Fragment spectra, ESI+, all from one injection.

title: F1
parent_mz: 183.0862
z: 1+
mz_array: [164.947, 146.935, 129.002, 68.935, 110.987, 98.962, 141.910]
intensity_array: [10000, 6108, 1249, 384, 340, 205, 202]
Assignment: Tentative composition C6H15O6+. Some main peaks are unassigned, so the spectrum may be mixed. Elutes at 4835 s. CE 35.

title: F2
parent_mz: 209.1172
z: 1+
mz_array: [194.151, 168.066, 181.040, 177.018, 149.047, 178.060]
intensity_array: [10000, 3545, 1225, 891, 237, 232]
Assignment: Tentative composition C12H17O3+. Some main peaks are unassigned, so the spectrum may be mixed. Elutes at 4775 s. CE 35.

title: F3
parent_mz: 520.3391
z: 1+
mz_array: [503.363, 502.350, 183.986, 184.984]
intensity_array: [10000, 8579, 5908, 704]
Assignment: Tentative composition C26H51NO7P+. This scan alone may not settle the call. Some main peaks are unassigned, so the spectrum may be mixed. Elutes at 4902 s. CE 35.

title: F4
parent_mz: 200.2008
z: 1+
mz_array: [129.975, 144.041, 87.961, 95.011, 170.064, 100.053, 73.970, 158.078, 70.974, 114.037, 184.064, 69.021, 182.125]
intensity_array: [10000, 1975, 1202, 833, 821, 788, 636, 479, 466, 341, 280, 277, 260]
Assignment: Tentative composition C12H26NO+. Some main peaks are unassigned, so the spectrum may be mixed. Elutes at 4877 s. CE 35.

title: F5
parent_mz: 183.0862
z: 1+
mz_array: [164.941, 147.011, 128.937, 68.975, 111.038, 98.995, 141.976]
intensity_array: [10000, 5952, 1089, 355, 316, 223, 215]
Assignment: Tentative composition C6H15O6+. Some main peaks are unassigned, so the spectrum may be mixed. Elutes at 4898 s. CE 35.

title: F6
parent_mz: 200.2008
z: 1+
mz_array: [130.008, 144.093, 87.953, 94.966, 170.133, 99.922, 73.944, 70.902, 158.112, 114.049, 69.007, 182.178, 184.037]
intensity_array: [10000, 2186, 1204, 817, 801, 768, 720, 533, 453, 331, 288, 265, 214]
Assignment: Tentative composition C12H26NO+. Some main peaks are unassigned, so the spectrum may be mixed. Elutes at 4875 s. CE 35.

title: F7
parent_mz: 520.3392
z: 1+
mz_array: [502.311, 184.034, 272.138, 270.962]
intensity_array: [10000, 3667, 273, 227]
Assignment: Tentative composition C26H51NO7P+. This scan alone may not settle the call. Some main peaks are unassigned, so the spectrum may be mixed. Elutes at 4893 s. CE 35.

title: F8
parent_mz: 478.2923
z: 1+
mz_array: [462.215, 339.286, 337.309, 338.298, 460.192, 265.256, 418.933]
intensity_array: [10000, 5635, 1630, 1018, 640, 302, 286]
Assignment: Tentative composition C23H45NO7P+. This scan alone may not settle the call. Some main peaks are unassigned, so the spectrum may be mixed. Elutes at 4779 s. CE 35.

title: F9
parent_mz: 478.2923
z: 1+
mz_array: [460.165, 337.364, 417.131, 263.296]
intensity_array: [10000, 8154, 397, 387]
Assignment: Tentative composition C23H45NO7P+. This scan alone may not settle the call. Some main peaks are unassigned, so the spectrum may be mixed. Elutes at 4793 s. CE 35.

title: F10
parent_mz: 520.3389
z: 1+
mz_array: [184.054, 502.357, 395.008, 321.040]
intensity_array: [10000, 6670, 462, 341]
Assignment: Tentative composition C26H51NO7P+. This scan alone may not settle the call. Elutes at 4843 s. CE 35.

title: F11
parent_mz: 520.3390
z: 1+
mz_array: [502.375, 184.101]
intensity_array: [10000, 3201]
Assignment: Tentative composition C26H51NO7P+. Some main peaks are unassigned, so the spectrum may be mixed. Elutes at 4898 s. CE 35.

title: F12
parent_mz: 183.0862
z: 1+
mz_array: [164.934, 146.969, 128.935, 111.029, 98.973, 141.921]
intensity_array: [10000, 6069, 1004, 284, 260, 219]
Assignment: Tentative composition C6H15O6+. Some main peaks are unassigned, so the spectrum may be mixed. Elutes at 4782 s. CE 35.

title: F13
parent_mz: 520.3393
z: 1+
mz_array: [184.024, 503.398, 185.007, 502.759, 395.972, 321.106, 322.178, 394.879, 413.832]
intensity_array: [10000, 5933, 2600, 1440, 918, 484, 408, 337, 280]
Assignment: Tentative composition C26H51NO7P+. This scan alone may not settle the call. Elutes at 4848 s. CE 35.

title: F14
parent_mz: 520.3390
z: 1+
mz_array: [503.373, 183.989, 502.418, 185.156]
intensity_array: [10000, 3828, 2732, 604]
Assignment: Tentative composition C26H51NO7P+. This scan alone may not settle the call. Some main peaks are unassigned, so the spectrum may be mixed. Elutes at 4898 s. CE 35.

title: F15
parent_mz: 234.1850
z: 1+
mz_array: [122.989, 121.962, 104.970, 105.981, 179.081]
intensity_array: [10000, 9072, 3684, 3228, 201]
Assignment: Tentative composition C15H24NO+. Some main peaks are unassigned, so the spectrum may be mixed. Elutes at 4819 s. CE 35.

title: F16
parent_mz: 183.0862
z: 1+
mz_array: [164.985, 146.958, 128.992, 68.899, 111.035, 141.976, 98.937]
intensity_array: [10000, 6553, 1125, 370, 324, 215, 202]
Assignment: Reads as inorganic or metal-containing ion. This scan alone may not settle the call. Confidence 0.78. Elutes at 4871 s. CE 35.

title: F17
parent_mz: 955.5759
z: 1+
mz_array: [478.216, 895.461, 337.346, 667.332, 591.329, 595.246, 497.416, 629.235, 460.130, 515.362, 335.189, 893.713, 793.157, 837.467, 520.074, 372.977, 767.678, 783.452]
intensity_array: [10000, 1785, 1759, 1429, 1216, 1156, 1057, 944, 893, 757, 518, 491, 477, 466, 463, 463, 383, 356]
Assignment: Tentative composition C46H89N2O14P2+. This ion alone may not settle the call. Elutes at 4784 s. CE 35.

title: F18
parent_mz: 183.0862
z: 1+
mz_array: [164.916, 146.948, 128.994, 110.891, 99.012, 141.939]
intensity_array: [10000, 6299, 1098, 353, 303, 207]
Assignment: Reads as inorganic or metal-containing ion. This scan alone may not settle the call. Confidence 0.78. Elutes at 4864 s. CE 35.

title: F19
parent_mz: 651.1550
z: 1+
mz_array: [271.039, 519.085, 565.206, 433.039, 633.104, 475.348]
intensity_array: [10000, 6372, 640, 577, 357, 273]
assignment: [null, null, null, "C19H13O12+", null, null]
Assignment: Ion formula C29H31O17+; adduct and structure open. This scan alone may not settle the call. Confidence 0.98. Elutes at 4820 s. CE 35.

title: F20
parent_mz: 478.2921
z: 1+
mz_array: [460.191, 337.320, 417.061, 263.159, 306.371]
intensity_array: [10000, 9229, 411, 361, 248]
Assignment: Tentative composition C23H45NO7P+. This scan alone may not settle the call. Some main peaks are unassigned, so the spectrum may be mixed. Elutes at 4799 s. CE 35.

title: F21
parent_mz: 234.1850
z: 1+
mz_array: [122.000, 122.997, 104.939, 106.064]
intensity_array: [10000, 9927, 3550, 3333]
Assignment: Tentative composition C15H24NO+. This scan alone may not settle the call. Some main peaks are unassigned, so the spectrum may be mixed. Elutes at 4823 s. CE 35.

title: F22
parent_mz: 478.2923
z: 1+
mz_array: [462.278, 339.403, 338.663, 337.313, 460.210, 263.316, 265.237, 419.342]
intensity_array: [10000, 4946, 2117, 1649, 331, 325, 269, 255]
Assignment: Tentative composition C23H45NO7P+. This scan alone may not settle the call. Elutes at 4775 s. CE 35.

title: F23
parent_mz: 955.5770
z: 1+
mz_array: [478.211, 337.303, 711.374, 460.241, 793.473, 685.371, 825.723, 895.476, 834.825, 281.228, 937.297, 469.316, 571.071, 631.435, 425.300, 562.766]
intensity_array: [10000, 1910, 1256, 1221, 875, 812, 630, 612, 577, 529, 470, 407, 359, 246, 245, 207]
assignment: [null, null, null, null, "C35H75N2O13P2+ (C11H14O lost)", null, null, null, null, null, null, null, null, null, null, null]
Assignment: Tentatively the lipid LPE 18:2 (C23H44NO7P, [2M+H]+). This ion alone may not settle the call. Confidence 0.60. Elutes at 4775 s. CE 35.

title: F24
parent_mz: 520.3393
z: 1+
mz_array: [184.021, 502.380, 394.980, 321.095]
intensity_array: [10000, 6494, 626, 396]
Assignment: Tentative composition C26H51NO7P+. This scan alone may not settle the call. Some main peaks are unassigned, so the spectrum may be mixed. Elutes at 4847 s. CE 35.

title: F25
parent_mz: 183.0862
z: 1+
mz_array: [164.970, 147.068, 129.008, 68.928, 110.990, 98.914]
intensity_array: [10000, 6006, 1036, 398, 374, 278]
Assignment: Tentative composition C6H15O6+. Some main peaks are unassigned, so the spectrum may be mixed. Elutes at 4779 s. CE 35.

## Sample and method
Listed for the study as a whole: Petroselinum crispum, blank sample
MS platform: LTQ-FT (Thermo Fisher Scientific)
Sample: cultivar: Paramount; treatment: greenhouse grown; organism: Petroselinum crispum; tissue: shoot
Data set: LC-MS analysis of parsley
